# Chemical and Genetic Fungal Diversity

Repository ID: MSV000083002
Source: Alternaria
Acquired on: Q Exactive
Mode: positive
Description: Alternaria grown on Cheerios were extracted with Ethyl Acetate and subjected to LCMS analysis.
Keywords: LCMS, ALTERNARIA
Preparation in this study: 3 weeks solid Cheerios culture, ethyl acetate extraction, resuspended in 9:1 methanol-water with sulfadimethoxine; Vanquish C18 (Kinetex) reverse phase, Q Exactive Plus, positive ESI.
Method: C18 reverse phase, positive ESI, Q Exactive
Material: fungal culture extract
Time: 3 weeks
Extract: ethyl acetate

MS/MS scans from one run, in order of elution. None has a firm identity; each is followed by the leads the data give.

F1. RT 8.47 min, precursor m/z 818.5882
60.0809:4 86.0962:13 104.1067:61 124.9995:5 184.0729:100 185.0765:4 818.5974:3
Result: A weak lead: PC 36:2;O2, C44H84NO10P, [M+H]+.
Peak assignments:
  818.5974 precursor
  184.0729 C5H15NO4P+
  124.9995 C2H6O4P+
  104.1067 C5H14NO+
  86.0962 C5H12N+
  60.0809 C3H10N+

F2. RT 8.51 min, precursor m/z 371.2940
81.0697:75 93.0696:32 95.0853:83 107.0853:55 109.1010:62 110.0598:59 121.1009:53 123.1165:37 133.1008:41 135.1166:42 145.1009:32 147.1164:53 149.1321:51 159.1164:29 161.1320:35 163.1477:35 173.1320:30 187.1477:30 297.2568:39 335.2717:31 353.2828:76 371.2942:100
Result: Precursor loses H2O to 353.2828. Fragments with one fitting formula: 173.1320 C13H17+, 163.1477 C12H19+, 161.1320 C12H17+, 159.1164 C12H15+, 149.1321 C11H17+, 147.1164 C11H15+, 145.1009 C11H13+, 135.1166 C10H15+, 133.1008 C10H13+, 123.1165 C9H15+, 110.0598 C6H8NO+, 109.1010 C8H13+, 107.0853 C8H11+, 95.0853 C7H11+, 93.0696 C7H9+, 81.0697 C6H9+.

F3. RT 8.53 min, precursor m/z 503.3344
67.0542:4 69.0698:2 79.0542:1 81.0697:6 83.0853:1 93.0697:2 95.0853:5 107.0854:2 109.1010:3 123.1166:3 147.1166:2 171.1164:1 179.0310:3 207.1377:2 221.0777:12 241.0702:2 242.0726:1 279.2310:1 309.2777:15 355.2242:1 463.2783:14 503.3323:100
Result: Fragments with one fitting formula: 171.1164 C13H15+, 147.1166 C11H15+, 123.1166 C9H15+, 109.1010 C8H13+, 107.0854 C8H11+, 95.0853 C7H11+, 93.0697 C7H9+, 83.0853 C6H11+, 81.0697 C6H9+, 79.0542 C6H7+, 69.0698 C5H9+, 67.0542 C5H7+.

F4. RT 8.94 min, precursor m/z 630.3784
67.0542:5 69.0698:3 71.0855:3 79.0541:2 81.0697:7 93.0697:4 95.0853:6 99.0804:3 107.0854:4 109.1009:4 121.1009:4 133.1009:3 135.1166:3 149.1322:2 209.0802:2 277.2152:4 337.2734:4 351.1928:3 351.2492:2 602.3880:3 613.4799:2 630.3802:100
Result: Fragments with one fitting formula: 149.1322 C11H17+, 135.1166 C10H15+, 133.1009 C10H13+, 109.1009 C8H13+, 107.0854 C8H11+, 99.0804 C6H11O+, 95.0853 C7H11+, 93.0697 C7H9+, 81.0697 C6H9+, 79.0541 C6H7+, 71.0855 C5H11+, 69.0698 C5H9+, 67.0542 C5H7+.

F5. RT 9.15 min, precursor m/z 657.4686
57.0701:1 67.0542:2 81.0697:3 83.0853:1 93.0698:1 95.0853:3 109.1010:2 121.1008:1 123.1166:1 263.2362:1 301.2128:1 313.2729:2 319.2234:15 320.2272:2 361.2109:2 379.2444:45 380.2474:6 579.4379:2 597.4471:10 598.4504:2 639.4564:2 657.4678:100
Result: Likely formula C38H66O7 ([M+Na]+, ion C38H66NaO7+).
Peak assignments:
  657.4678 precursor
  597.4471 C36H62NaO5+
  379.2444 C20H36NaO5+
  319.2234 C18H32NaO3+
  109.1010 C8H13+
  95.0853 C7H11+
  81.0697 C6H9+

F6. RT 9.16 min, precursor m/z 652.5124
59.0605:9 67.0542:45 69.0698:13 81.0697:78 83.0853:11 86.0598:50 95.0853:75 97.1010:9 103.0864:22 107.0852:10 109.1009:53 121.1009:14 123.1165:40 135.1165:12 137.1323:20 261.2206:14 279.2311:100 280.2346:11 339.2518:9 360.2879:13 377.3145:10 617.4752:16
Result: Tentative composition C38H70NO7+.
Peak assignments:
  617.4752 C38H65O6+
  360.2879 C23H38NO2+
  339.2518 C20H35O4+
  279.2311 C18H31O2+
  261.2206 C18H29O+
  137.1323 C10H17+
  135.1165 C10H15+
  123.1165 C9H15+
  109.1009 C8H13+
  107.0852 C8H11+
  97.1010 C7H13+
  95.0853 C7H11+
  83.0853 C6H11+
  81.0697 C6H9+
  69.0698 C5H9+
  67.0542 C5H7+

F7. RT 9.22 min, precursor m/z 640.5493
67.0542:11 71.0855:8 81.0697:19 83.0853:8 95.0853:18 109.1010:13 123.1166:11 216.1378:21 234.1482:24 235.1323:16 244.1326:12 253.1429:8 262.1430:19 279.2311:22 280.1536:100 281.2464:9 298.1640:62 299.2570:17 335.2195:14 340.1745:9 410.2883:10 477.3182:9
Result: Tentative composition C38H74NO6+.
Peak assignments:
  299.2570 C18H35O3+
  298.1640 C15H24NO5+
  281.2464 C18H33O2+
  280.1536 C15H22NO4+
  279.2311 C18H31O2+
  262.1430 C15H20NO3+
  253.1429 C14H21O4+
  244.1326 C15H18NO2+
  235.1323 C14H19O3+
  234.1482 C14H20NO2+
  216.1378 C14H18NO+
  123.1166 C9H15+
  109.1010 C8H13+
  95.0853 C7H11+
  83.0853 C6H11+
  81.0697 C6H9+
  71.0855 C5H11+
  67.0542 C5H7+

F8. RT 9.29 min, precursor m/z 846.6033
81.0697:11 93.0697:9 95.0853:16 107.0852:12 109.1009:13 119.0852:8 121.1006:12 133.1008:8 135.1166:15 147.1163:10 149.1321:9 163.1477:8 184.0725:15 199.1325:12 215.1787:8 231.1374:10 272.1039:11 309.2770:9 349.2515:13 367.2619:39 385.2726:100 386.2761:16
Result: Fragments with one fitting formula: 163.1477 C12H19+, 149.1321 C11H17+, 147.1163 C11H15+, 135.1166 C10H15+, 133.1008 C10H13+, 119.0852 C9H11+, 109.1009 C8H13+, 107.0852 C8H11+, 95.0853 C7H11+, 93.0697 C7H9+, 81.0697 C6H9+.

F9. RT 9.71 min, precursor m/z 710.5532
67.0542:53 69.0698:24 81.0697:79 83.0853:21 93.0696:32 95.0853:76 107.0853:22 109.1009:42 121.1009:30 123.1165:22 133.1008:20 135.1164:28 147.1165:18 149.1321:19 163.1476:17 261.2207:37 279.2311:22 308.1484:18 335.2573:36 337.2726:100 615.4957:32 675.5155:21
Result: Tentative composition C41H76NO8+.
Peak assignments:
  675.5155 C41H71O7+
  615.4957 C39H67O5+
  337.2726 C21H37O3+
  335.2573 C21H35O3+
  308.1484 C16H22NO5+
  279.2311 C18H31O2+
  261.2207 C18H29O+
  163.1476 C12H19+
  149.1321 C11H17+
  147.1165 C11H15+
  135.1164 C10H15+
  133.1008 C10H13+
  123.1165 C9H15+
  109.1009 C8H13+
  107.0853 C8H11+
  95.0853 C7H11+
  93.0696 C7H9+
  83.0853 C6H11+
  81.0697 C6H9+
  69.0698 C5H9+
  67.0542 C5H7+

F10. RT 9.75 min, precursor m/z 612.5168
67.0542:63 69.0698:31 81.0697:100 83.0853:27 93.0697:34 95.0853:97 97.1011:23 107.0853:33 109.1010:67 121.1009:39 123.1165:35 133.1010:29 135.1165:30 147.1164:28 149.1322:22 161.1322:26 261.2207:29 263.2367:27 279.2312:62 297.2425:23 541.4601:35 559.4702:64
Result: Likely formula C36H66O6 ([M+NH4]+, ion C36H70NO6+). A better scan would help confirm this.
Peak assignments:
  559.4702 C36H63O4+
  541.4601 C36H61O3+
  297.2425 C18H33O3+
  279.2312 C18H31O2+
  263.2367 C18H31O+
  261.2207 C18H29O+
  161.1322 C12H17+
  149.1322 C11H17+
  147.1164 C11H15+
  135.1165 C10H15+
  133.1010 C10H13+
  123.1165 C9H15+
  109.1010 C8H13+
  107.0853 C8H11+
  97.1011 C7H13+
  95.0853 C7H11+
  93.0697 C7H9+
  83.0853 C6H11+
  81.0697 C6H9+
  69.0698 C5H9+
  67.0542 C5H7+

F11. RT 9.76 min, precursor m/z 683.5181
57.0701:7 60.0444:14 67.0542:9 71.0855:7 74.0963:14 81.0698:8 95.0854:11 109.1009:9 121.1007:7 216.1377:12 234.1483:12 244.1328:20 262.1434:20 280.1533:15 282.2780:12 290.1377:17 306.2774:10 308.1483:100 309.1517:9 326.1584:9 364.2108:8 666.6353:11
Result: Tentative composition C38H71N2O8+. Another ion of the same compound would help confirm this.
Peak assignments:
  364.2108 C20H30NO5+
  326.1584 C16H24NO6+
  308.1483 C16H22NO5+
  306.2774 C20H36NO+
  290.1377 C16H20NO4+
  282.2780 C18H36NO+
  280.1533 C15H22NO4+
  262.1434 C15H20NO3+
  244.1328 C15H18NO2+
  234.1483 C14H20NO2+
  216.1377 C14H18NO+
  109.1009 C8H13+
  95.0854 C7H11+
  81.0698 C6H9+
  74.0963 C4H12N+
  71.0855 C5H11+
  67.0542 C5H7+
  60.0444 C2H6NO+
  57.0701 C4H9+

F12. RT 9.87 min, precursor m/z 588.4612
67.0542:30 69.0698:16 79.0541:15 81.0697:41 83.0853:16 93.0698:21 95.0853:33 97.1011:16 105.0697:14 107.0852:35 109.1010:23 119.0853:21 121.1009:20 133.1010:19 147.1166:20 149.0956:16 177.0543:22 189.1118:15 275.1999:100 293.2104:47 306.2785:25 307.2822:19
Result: Tentative composition C36H62NO5+.
Peak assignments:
  306.2785 C20H36NO+
  293.2104 C18H29O3+
  275.1999 C18H27O2+
  189.1118 C9H17O4+
  177.0543 C10H9O3+
  149.0956 C10H13O+
  147.1166 C11H15+
  133.1010 C10H13+
  119.0853 C9H11+
  109.1010 C8H13+
  107.0852 C8H11+
  105.0697 C8H9+
  97.1011 C7H13+
  95.0853 C7H11+
  93.0698 C7H9+
  83.0853 C6H11+
  81.0697 C6H9+
  79.0541 C6H7+
  69.0698 C5H9+
  67.0542 C5H7+

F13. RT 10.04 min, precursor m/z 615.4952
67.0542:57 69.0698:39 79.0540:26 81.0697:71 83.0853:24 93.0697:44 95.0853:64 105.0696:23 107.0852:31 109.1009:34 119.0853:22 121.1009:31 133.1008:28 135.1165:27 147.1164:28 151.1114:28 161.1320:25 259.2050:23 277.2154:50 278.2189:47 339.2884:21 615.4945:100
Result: Ion formula C39H67O5+; adduct and structure open. A better scan would help confirm this.
Peak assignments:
  615.4945 precursor
  339.2884 C21H39O3+
  277.2154 C18H29O2+
  259.2050 C18H27O+
  161.1320 C12H17+
  151.1114 C10H15O+
  147.1164 C11H15+
  135.1165 C10H15+
  133.1008 C10H13+
  119.0853 C9H11+
  109.1009 C8H13+
  107.0852 C8H11+
  105.0696 C8H9+
  95.0853 C7H11+
  93.0697 C7H9+
  83.0853 C6H11+
  81.0697 C6H9+
  79.0540 C6H7+
  69.0698 C5H9+
  67.0542 C5H7+

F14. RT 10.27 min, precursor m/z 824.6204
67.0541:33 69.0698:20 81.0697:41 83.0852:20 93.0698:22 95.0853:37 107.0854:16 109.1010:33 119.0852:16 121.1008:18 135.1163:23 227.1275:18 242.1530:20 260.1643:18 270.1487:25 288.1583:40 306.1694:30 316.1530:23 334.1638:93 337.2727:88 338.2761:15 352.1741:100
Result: Fragments with one fitting formula: 135.1163 C10H15+, 119.0852 C9H11+, 109.1010 C8H13+, 107.0854 C8H11+, 95.0853 C7H11+, 93.0698 C7H9+, 83.0852 C6H11+, 81.0697 C6H9+, 69.0698 C5H9+, 67.0541 C5H7+.

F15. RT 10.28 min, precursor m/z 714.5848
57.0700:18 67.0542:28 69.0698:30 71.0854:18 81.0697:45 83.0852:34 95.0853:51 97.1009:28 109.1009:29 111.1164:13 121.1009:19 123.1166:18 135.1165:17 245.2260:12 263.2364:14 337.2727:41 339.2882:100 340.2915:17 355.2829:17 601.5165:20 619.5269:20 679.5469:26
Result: Ranked ion formulas (unconfirmed): C41H80NO8+, score 0.86. If right, neutral C41H79NO8, [M+H]+. Assuming C41H80NO8+: main product ions: 679.5469 C41H75O7+, 619.5269 C39H71O5+, 601.5165 C39H69O4+, 355.2829 C21H39O4+, 339.2882 C21H39O3+, 337.2727 C21H37O3+, 263.2364 C18H31O+, 245.2260 C18H29+, 135.1165 C10H15+, 123.1166 C9H15+, 111.1164 C8H15+, 109.1009 C8H13+, 97.1009 C7H13+, 95.0853 C7H11+, 83.0852 C6H11+, 81.0697 C6H9+, 71.0854 C5H11+, 69.0698 C5H9+, 67.0542 C5H7+, 57.0700 C4H9+. Precursor loses H2O + NH3 to 679.5469.

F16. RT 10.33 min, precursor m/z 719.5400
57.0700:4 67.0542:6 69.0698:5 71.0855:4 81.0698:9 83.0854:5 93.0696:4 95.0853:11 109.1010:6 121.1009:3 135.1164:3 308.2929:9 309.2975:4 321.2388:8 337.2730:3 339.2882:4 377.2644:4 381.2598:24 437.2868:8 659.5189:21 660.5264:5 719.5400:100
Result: Ranked ion formulas (unconfirmed): C41H76NaO8+, score 0.14. Precursor loses C2H4O2 to 659.5189. Fragments with one fitting formula: 135.1164 C10H15+, 109.1010 C8H13+, 95.0853 C7H11+, 93.0696 C7H9+, 83.0854 C6H11+, 81.0698 C6H9+, 71.0855 C5H11+, 69.0698 C5H9+, 67.0542 C5H7+, 57.0700 C4H9+.

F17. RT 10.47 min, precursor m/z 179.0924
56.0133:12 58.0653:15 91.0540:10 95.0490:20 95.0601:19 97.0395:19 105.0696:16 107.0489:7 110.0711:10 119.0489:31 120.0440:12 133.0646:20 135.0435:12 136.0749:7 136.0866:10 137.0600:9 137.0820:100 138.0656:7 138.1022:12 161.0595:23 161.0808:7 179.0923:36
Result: Likely formula C8H10N4O ([M+H]+, ion C8H11N4O+).
Peak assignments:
  179.0923 precursor
  161.0808 C8H9N4+
  138.0656 C6H8N3O+
  137.0820 C6H9N4+
  136.0866 C7H10N3+
  120.0440 C7H6NO+
  110.0711 C5H8N3+
  97.0395 C4H5N2O+
  95.0601 C5H7N2+
  95.0490 C6H7O+
  58.0653 C3H8N+
  56.0133 C2H2NO+

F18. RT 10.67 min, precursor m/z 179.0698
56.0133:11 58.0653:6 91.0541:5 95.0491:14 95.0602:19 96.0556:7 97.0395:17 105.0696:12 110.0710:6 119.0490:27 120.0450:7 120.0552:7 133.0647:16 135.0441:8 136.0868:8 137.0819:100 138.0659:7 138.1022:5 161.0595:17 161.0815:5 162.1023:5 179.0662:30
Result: Likely formula C10H10O3 ([M+H]+, ion C10H11O3+).

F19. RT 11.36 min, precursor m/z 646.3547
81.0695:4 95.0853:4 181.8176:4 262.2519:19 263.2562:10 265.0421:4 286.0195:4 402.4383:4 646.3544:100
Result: Fragments with one fitting formula: 95.0853 C7H11+, 81.0695 C6H9+.

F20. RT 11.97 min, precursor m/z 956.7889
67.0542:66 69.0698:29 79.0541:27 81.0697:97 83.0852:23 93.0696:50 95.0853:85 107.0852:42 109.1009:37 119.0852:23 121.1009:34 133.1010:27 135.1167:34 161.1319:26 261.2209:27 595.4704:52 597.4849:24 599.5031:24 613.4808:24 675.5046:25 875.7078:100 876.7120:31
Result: Tentative composition C57H107NNaO8+. Another ion of the same compound would help confirm this.
Peak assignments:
  675.5046 C38H70NNaO7+•
  613.4808 C37H66NaO5+
  599.5031 C39H67O4+
  597.4849 C37H66NaO4+
  261.2209 C18H29O+
  161.1319 C12H17+
  135.1167 C10H15+
  133.1010 C10H13+
  119.0852 C9H11+
  109.1009 C8H13+
  107.0852 C8H11+
  95.0853 C7H11+
  93.0696 C7H9+
  83.0852 C6H11+
  81.0697 C6H9+
  79.0541 C6H7+
  69.0698 C5H9+
  67.0542 C5H7+
